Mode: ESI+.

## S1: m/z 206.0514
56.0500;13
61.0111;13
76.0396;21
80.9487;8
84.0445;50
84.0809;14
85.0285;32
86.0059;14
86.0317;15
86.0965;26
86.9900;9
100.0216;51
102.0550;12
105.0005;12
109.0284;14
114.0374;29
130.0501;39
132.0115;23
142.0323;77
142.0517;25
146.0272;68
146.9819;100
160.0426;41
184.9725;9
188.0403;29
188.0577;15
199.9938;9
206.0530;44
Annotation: Losses from the precursor: H2O to 188.0403. Eluted at 0.8 min.

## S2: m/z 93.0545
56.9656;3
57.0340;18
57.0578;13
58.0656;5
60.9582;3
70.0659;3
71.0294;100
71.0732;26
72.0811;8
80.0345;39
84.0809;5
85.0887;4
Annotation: Losses from the precursor: 2 H2O to 57.0340. The ion is C3H9O3+. Some main peaks are unassigned, so the spectrum may be mixed. Eluted at 0.7 min.

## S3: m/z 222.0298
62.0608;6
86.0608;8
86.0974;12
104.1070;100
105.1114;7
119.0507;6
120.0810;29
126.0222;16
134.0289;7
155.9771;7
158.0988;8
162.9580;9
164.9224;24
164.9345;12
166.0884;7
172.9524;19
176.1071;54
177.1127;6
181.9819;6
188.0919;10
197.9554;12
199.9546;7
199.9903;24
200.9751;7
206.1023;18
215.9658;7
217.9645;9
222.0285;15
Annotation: Tentative composition C5H14KNO4P+. Some main peaks are unassigned, so the spectrum may be mixed. Eluted at 0.8 min.

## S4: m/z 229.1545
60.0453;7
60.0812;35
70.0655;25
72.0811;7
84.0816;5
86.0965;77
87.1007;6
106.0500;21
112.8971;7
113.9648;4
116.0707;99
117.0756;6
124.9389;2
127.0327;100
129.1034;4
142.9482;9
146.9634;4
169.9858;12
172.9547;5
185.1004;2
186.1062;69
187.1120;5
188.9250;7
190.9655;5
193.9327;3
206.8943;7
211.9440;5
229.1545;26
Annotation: Assigned ions: 116.0707 C5H10NO2+, 86.0965 C5H12N+. The ion is C11H21N2O3+. Likely class: Carboxylic acids and derivatives. Eluted at 0.8 min.

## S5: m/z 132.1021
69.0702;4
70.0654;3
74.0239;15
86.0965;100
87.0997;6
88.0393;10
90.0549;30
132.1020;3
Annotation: Losses from the precursor: C3H6 to 90.0549, CH2O2 to 86.0965. Fragment formulas: 90.0549 C3H8NO2+, 86.0965 C5H12N+. Tentatively Leucine, CC(C)CC(N)C(=O)O or a related isomer (C6H13NO2, [M+H]+). Likely class: Carboxylic acids and derivatives. Eluted at 0.8 min.
Chance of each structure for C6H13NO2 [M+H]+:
0.64 Leucine, CC(C)CC(N)C(=O)O
0.05 Isoleucine, CCC(C)C(N)C(=O)O
0.31 not listed

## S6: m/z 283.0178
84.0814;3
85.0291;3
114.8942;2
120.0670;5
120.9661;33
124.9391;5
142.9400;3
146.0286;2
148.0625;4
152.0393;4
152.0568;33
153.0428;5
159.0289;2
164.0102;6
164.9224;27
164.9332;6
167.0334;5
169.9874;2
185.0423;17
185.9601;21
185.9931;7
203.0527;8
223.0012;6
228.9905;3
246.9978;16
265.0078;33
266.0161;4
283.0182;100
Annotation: Losses from the precursor: H2O to 265.0078, 2 H2O to 246.9978, H3PO4 to 185.0423, C6H10O5 to 120.9661. Fragments: 265.0078 C6H11NaO8P+, 185.0423 C6H10NaO5+. The ion is C6H13NaO9P+. Eluted at 0.7 min.

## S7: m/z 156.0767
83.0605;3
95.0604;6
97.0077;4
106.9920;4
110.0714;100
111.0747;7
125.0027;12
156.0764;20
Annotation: Losses from the precursor: CH2O2 to 110.0714. [M+H]+ of C6H9N3O2, probably histidine, NC(Cc1c[nH]cn1)C(=O)O. Likely class: Carboxylic acids and derivatives. Eluted at 0.8 min.
Chance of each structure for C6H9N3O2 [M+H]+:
0.78 histidine, NC(Cc1c[nH]cn1)C(=O)O
0.22 not listed

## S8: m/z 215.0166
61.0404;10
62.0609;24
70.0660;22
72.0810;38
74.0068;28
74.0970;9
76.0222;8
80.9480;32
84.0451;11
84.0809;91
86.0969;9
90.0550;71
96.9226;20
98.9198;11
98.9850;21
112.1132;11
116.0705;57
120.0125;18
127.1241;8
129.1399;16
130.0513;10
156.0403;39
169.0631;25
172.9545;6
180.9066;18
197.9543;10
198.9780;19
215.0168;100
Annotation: Not annotated. Eluted at 0.8 min.

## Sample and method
Organism or sample type: Mus musculus
Acquired on: Q-Exactive
Preparation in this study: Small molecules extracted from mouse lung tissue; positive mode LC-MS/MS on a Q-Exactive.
Latitude and longitude as deposited: 32.84 N, 117.26 W
Treatment: air control
Time: 6 weeks
Setting: On counter
Genotype: LDLR knockout
Medium: high-fat diet
Material: lung tissue
Method: positive mode LC-MS/MS, Q-Exactive
Study: Mouse Lung Tissue Extract
Accession: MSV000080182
